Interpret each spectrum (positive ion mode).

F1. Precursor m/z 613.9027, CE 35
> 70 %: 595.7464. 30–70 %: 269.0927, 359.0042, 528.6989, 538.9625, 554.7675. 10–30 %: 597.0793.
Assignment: Reads as inorganic or metal-containing ion. Confidence 0.65. RT = 1059 s

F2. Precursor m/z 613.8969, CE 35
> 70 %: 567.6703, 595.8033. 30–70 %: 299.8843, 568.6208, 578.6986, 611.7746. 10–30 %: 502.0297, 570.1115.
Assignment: Reads as inorganic or metal-containing ion. Confidence 0.65. The spectrum may be mixed. RT = 1136 s

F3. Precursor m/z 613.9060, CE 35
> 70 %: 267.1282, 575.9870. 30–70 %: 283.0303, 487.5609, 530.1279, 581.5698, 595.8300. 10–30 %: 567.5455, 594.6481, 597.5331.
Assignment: Reads as inorganic or metal-containing ion. Confidence 0.65. The spectrum may be mixed. RT = 1157 s

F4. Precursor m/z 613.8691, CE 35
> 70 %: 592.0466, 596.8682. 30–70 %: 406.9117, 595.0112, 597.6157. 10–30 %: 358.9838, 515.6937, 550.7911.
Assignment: Reads as inorganic or metal-containing ion. Confidence 0.65. The spectrum may be mixed. RT = 1225 s

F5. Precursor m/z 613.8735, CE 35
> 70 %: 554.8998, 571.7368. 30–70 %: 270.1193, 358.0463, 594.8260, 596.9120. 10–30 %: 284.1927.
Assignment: Reads as inorganic or metal-containing ion. Confidence 0.65. The spectrum may be mixed. RT = 1095 s

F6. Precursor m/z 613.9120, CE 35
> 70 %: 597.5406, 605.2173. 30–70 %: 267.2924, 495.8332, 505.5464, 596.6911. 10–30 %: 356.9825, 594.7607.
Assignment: Reads as inorganic or metal-containing ion. Confidence 0.65. The spectrum may be mixed. RT = 1054 s

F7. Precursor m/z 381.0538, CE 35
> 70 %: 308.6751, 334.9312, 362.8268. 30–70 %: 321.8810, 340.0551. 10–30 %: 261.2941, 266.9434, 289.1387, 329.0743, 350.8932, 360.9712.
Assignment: Reads as inorganic or metal-containing ion. Confidence 0.65. The spectrum may be mixed. RT = 1091 s

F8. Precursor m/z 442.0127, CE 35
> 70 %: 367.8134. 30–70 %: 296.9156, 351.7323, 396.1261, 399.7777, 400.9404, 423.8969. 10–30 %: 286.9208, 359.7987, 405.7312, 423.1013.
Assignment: Reads as inorganic or metal-containing ion. Confidence 0.65. The spectrum may be mixed. RT = 1207 s

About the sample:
Instrument: LTQ-FT (Thermo Fisher Scientific)
Sample metadata: blank injection
Study: LC-MS analysis of parsley
Repository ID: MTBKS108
